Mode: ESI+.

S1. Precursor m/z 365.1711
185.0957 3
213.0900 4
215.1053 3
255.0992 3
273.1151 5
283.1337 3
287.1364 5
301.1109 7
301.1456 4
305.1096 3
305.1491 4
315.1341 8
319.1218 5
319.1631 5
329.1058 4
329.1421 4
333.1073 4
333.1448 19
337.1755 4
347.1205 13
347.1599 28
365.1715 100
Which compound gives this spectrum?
Tentative composition C18H25N2O6+. This scan alone may not settle the call. It comes off at 3.8 min.

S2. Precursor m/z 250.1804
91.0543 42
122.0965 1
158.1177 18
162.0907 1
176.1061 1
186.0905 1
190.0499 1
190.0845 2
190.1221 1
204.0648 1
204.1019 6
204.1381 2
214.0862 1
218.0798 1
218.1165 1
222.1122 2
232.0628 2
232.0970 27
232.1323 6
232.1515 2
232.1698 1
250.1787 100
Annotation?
By mass alone: 158.1177 C8H16NO2+, 91.0543 C7H7+. No confident formula. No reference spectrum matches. It comes off at 3.8 min.

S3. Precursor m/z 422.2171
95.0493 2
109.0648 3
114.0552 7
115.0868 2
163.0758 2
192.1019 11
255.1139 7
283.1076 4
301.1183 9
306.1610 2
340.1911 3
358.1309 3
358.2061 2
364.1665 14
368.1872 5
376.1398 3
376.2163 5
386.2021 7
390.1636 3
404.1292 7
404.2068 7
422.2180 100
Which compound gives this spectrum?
Likely formula C22H31NO7 ([M+H]+, ion C22H32NO7+). It comes off at 3.8 min.

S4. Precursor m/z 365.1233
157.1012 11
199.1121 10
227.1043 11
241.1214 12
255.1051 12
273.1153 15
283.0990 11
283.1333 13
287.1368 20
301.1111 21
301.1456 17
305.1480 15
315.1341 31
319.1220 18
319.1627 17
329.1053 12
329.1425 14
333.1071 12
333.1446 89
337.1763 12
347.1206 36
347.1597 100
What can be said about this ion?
Tentative composition C18H21O8+. This ion alone may not settle the call. It comes off at 3.8 min.

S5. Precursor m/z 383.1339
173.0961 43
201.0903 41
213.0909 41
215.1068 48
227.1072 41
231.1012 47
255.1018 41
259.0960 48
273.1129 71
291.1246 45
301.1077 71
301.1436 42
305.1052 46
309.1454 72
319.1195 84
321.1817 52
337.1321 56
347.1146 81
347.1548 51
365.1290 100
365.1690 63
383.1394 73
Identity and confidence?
Likely formula C18H22O9 ([M+H]+, ion C18H23O9+). This scan alone may not settle the call. It comes off at 3.8 min.
Structure candidates for C18H22O9 [M+H]+, most likely first: 5% CC1=CC(=O)OC1C1(C)CC(O)C23COC4C(OC(=O)C(O)C42O)C(O)C13; 5% CC(O)C1OC(=O)C=C2C3(C)C(O)C(O)C(O)C4(C)C(=O)OC(C43)C3OC213; 90% other
Peaks: 301.1077 C17H17O5+ (loss of CH6O4); 273.1129 C16H17O4+ (loss of C2H6O5); 259.0960 C15H15O4+ (loss of C3H8O5); 255.1018 C16H15O3+ (loss of C2H8O6); 231.1012 C14H15O3+ (loss of C4H8O6); 227.1072 C15H15O2+ (loss of C3H8O7); 215.1068 C14H15O2+ (loss of C4H8O7); 213.0909 C14H13O2+ (loss of C4H10O7); 201.0903 C13H13O2+ (loss of C5H10O7); 173.0961 C12H13O+

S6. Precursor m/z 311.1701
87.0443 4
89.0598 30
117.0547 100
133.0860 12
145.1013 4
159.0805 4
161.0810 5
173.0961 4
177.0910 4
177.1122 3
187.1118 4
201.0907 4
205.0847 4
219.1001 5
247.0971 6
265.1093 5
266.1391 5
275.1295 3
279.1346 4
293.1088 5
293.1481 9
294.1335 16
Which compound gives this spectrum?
Tentatively COC(=O)COCCOCCOCCOCCOCCO or a related isomer (C13H26O8, [M+H]+). It comes off at 3.8 min.
Structure candidates for C13H26O8 [M+H]+, most likely first: 21% COC(=O)COCCOCCOCCOCCOCCO; 79% other
Peaks: 161.0810 C7H13O4+ (loss of C6H14O4); 133.0860 C6H13O3+ (loss of C7H14O5); 117.0547 C5H9O3+ (loss of C8H18O5); 89.0598 C4H9O2+

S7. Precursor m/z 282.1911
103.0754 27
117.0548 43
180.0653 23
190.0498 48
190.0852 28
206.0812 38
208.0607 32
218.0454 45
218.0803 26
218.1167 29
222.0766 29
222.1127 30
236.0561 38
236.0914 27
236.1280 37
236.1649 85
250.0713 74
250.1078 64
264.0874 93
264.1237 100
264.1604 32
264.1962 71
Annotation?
The ion is C12H28NO6+. This scan alone may not settle the call. It comes off at 3.8 min.

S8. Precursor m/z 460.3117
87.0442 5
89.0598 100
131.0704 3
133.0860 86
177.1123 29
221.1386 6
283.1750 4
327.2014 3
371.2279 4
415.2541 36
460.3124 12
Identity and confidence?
Tentatively PEG-10EO, CCOCCOCCOCCOCCOCCOCCOCCOCCOCCO (C20H42O10, [M+NH4]+). It comes off at 3.9 min.
Structure candidates for C20H42O10 [M+NH4]+, most likely first: 55% PEG-10EO, CCOCCOCCOCCOCCOCCOCCOCCOCCOCCO; 45% other
Peaks: 460.3124 C20H46NO10+ (precursor); 415.2541 C18H39O10+ (loss of C2H7N); 221.1386 C10H21O5+; 177.1123 C8H17O4+; 133.0860 C6H13O3+; 89.0598 C4H9O2+; 87.0442 C4H7O2+

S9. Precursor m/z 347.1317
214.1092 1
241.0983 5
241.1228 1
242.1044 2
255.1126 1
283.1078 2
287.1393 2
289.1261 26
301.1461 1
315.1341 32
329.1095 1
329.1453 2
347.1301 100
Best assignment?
Tentative composition C13H24NaO9+. This ion alone may not settle the call. It comes off at 3.9 min.

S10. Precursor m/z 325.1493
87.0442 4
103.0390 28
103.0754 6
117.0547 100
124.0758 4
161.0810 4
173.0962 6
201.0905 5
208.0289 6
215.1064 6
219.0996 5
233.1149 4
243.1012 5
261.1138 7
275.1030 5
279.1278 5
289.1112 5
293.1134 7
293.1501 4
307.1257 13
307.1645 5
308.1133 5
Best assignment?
Tentatively COC(=O)COCCOCCOCCOCCOCC(=O)O or a related isomer (C13H24O9, [M+H]+). It comes off at 3.9 min.
Structure candidates for C13H24O9 [M+H]+, most likely first: 27% COC(=O)COCCOCCOCCOCCOCC(=O)O; 73% other
Peaks: 173.0962 C12H13O+ (loss of CH12O8); 161.0810 C7H13O4+ (loss of C6H12O5); 117.0547 C5H9O3+; 103.0754 C5H11O2+; 103.0390 C4H7O3+

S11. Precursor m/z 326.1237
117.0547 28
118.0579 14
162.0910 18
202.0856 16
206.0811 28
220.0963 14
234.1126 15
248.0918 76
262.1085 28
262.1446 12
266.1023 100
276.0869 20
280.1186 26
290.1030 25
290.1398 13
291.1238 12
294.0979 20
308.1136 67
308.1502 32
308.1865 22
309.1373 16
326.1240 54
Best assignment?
Tentatively O=C(O)CCCC(NC(Cc1ccc(O)cc1)C(=O)O)C(=O)O or a related isomer (C15H19NO7, [M+H]+). It comes off at 3.9 min.
Structure candidates for C15H19NO7 [M+H]+, most likely first: 27% O=C(O)CCCC(NC(Cc1ccc(O)cc1)C(=O)O)C(=O)O; 18% CC(=O)OC(C)C(NC(Cc1ccc(O)cc1)C(=O)O)C(=O)O; 55% other
Peaks: 326.1240 C15H20NO7+ (precursor); 308.1136 C15H18NO6+ (loss of H2O); 294.0979 C14H16NO6+ (loss of CH4O); 290.1030 C15H16NO5+ (loss of 2 H2O); 280.1186 C14H18NO5+ (loss of CH2O2); 276.0869 C14H14NO5+ (loss of CH6O2); 266.1023 C13H16NO5+ (loss of C2H4O2); 262.1085 C14H16NO4+ (loss of CH2O2 + H2O); 248.0918 C13H14NO4+ (loss of C2H6O3); 234.1126 C13H16NO3+ (loss of C2H4O4); 220.0963 C12H14NO3+ (loss of C3H6O4); 206.0811 C11H12NO3+ (loss of C4H8O4); 202.0856 C12H12NO2+ (loss of C3H8O5); 162.0910 C10H12NO+ (loss of C5H8O6); 117.0547 C5H9O3+

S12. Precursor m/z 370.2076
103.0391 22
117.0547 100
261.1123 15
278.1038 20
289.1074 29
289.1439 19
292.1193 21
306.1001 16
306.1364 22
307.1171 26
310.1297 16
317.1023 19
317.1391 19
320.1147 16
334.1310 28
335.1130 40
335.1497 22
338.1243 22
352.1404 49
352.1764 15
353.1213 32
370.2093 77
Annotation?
By mass alone: 117.0547 C5H9O3+, 103.0391 C4H7O3+. No confident formula. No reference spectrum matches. It comes off at 3.9 min.

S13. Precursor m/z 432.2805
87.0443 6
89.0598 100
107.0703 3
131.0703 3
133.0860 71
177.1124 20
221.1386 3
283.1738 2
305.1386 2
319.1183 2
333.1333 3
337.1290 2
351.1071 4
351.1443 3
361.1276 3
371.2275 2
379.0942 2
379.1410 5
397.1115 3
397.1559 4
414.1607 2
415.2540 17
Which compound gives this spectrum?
[M+NH4]+ of C18H38O10, probably Nonaethylene glycol, OCCOCCOCCOCCOCCOCCOCCOCCOCCO. It comes off at 4.0 min.
Structure candidates for C18H38O10 [M+NH4]+, most likely first: 70% Nonaethylene glycol, OCCOCCOCCOCCOCCOCCOCCOCCOCCO; 30% other
Peaks: 415.2540 C18H39O10+ (loss of NH3); 177.1124 C8H17O4+ (*CCOCCOCCOCCO); 133.0860 C6H13O3+ (*CCOCCOCCO); 89.0598 C4H9O2+ (*CCOCCO); 87.0443 C4H7O2+

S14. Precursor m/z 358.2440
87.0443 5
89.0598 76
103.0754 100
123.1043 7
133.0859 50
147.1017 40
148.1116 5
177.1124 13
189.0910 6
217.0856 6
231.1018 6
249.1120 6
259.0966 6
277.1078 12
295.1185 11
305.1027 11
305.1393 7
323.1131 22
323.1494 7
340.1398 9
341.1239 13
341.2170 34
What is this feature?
Tentatively COCCOCCOCCOCCOCCOCCOCCO or a related isomer (C15H32O8, [M+NH4]+). It comes off at 4.0 min.
Structure candidates for C15H32O8 [M+NH4]+, most likely first: 40% COCCOCCOCCOCCOCCOCCOCCO; 60% other
Peaks: 341.2170 C15H33O8+ (loss of NH3); 189.0910 C12H13O2+ (loss of C3H23NO6); 177.1124 C8H17O4+ (loss of C7H19NO4); 147.1017 C7H15O3+; 133.0859 C6H13O3+; 103.0754 C5H11O2+; 89.0598 C4H9O2+; 87.0443 C4H7O2+

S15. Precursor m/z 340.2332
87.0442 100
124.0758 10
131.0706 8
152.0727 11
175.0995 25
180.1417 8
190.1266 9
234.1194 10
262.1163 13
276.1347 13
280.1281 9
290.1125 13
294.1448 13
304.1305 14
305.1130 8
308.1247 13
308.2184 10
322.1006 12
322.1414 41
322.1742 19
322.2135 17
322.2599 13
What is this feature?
By mass alone: 131.0706 C6H11O3+, 124.0758 C7H10NO+, 87.0442 C4H7O2+. No confident formula. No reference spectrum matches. It comes off at 4.0 min.

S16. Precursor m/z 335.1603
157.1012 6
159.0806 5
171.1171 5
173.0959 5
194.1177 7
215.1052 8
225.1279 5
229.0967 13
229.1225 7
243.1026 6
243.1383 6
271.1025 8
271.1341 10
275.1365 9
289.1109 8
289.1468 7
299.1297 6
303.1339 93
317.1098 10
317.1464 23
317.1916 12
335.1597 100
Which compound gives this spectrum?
Tentative composition C17H23N2O5+. It comes off at 4.0 min.
Peaks: 335.1597 C17H23N2O5+ (precursor); 303.1339 C16H19N2O4+ (loss of CH4O); 243.1383 C16H19O2+ (loss of CH4N2O3); 243.1026 C15H15O3+ (loss of C2H8N2O2); 229.1225 C15H17O2+ (loss of C2H6N2O3); 229.0967 C13H13N2O2+ (loss of C4H10O3); 225.1279 C16H17O+ (loss of CH6N2O4); 194.1177 C11H16NO2+ (loss of C6H7NO3); 173.0959 C12H13O+ (loss of C5H10N2O4); 171.1171 C13H15+ (loss of C4H8N2O5); 159.0806 C11H11O+ (loss of C6H12N2O4); 157.1012 C12H13+ (loss of C5H10N2O5)

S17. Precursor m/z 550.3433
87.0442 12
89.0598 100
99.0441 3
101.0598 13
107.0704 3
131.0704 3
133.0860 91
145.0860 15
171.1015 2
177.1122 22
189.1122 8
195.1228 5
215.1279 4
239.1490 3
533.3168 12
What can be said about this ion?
Tentatively OCCOCCOCCOCC(COCCOCCO)(COCCOCCO)COCCOCCO or a related isomer (C23H48O13, [M+NH4]+). It comes off at 4.0 min.
Peaks: 533.3168 C23H49O13+ (loss of NH3); 195.1228 C8H19O5+; 189.1122 C9H17O4+; 177.1122 C8H17O4+; 145.0860 C7H13O3+; 133.0860 C6H13O3+; 101.0598 C5H9O2+; 89.0598 C4H9O2+; 87.0442 C4H7O2+

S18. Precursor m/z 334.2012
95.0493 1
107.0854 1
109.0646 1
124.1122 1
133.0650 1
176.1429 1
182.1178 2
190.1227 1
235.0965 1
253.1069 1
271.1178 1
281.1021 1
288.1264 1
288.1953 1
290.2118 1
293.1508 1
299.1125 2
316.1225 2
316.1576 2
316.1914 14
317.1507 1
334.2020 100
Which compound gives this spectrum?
Likely formula C19H27NO4 ([M+H]+, ion C19H28NO4+). It comes off at 4.0 min.
Peaks: 334.2020 C19H28NO4+ (precursor); 316.1914 C19H26NO3+ (loss of H2O); 290.2118 C18H28NO2+ (loss of CO2); 288.1953 C18H26NO2+ (loss of CH2O2); 235.0965 C13H15O4+ (loss of C6H13N); 190.1227 C12H16NO+ (loss of C7H12O3); 182.1178 C10H16NO2+ (loss of C9H12O2); 176.1429 C12H18N+ (loss of C7H10O4); 133.0650 C9H9O+; 124.1122 C8H14N+; 109.0646 C7H9O+; 107.0854 C8H11+; 95.0493 C6H7O+

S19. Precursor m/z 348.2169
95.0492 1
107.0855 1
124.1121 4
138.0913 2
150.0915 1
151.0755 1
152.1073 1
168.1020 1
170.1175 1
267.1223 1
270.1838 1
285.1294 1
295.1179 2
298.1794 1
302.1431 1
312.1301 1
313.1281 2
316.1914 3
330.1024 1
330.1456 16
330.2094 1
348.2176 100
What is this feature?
Tentative composition C20H30NO4+. It comes off at 4.1 min.

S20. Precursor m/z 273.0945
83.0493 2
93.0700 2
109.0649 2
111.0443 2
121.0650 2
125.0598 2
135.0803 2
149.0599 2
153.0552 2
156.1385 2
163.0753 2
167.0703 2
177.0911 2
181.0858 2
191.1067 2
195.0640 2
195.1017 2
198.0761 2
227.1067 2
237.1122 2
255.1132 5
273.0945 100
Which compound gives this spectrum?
Tentative composition C10H18NaO7+. This ion alone may not settle the call. It comes off at 4.1 min.
Peaks: 273.0945 C10H18NaO7+ (precursor); 181.0858 C10H13O3+ (loss of H5NaO4); 167.0703 C9H11O3+ (loss of CH7NaO4); 153.0552 C8H9O3+ (loss of C2H9NaO4); 149.0599 C9H9O2+ (loss of CH9NaO5); 135.0803 C9H11O+ (loss of CH7NaO6); 125.0598 C7H9O2+ (loss of C3H9NaO5); 121.0650 C8H9O+ (loss of C2H9NaO6); 111.0443 C6H7O2+ (loss of C4H11NaO5); 109.0649 C7H9O+ (loss of C3H9NaO6); 93.0700 C7H9+ (loss of C3H9NaO7); 83.0493 C5H7O+ (loss of C5H11NaO6)

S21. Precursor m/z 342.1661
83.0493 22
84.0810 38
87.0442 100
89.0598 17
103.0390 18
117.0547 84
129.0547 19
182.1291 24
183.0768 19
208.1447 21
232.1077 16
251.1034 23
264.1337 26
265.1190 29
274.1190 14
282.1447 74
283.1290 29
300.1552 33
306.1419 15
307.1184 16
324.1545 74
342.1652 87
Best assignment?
Tentative composition C15H24N3O6+. It comes off at 4.1 min.
Peaks: 342.1652 C15H24N3O6+ (precursor); 300.1552 C13H22N3O5+ (loss of C2H2O); 283.1290 C13H19N2O5+ (loss of C2H5NO); 282.1447 C13H20N3O4+ (loss of C2H4O2); 274.1190 C14H16N3O3+ (loss of CH8O3); 265.1190 C13H17N2O4+ (loss of C2H7NO2); 264.1337 C13H18N3O3+ (loss of C2H6O3); 251.1034 C12H15N2O4+ (loss of C3H9NO2); 232.1077 C12H14N3O2+ (loss of C3H10O4); 208.1447 C11H18N3O+ (loss of C4H6O5); 183.0768 C8H11N2O3+ (loss of C7H13NO3); 182.1291 C9H16N3O+ (loss of C6H8O5); 129.0547 C6H9O3+; 117.0547 C5H9O3+; 103.0390 C4H7O3+; 89.0598 C4H9O2+; 87.0442 C4H7O2+; 84.0810 C5H10N+; 83.0493 C5H7O+

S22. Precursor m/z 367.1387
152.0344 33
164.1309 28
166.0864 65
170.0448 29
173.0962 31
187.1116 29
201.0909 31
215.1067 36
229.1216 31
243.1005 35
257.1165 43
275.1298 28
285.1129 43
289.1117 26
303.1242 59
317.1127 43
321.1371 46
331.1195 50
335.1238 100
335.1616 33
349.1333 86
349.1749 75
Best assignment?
Likely formula C18H22O8 ([M+H]+, ion C18H23O8+). It comes off at 4.1 min.

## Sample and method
Source given for the study: environmental samples
MS platform: Q Exactive
Material: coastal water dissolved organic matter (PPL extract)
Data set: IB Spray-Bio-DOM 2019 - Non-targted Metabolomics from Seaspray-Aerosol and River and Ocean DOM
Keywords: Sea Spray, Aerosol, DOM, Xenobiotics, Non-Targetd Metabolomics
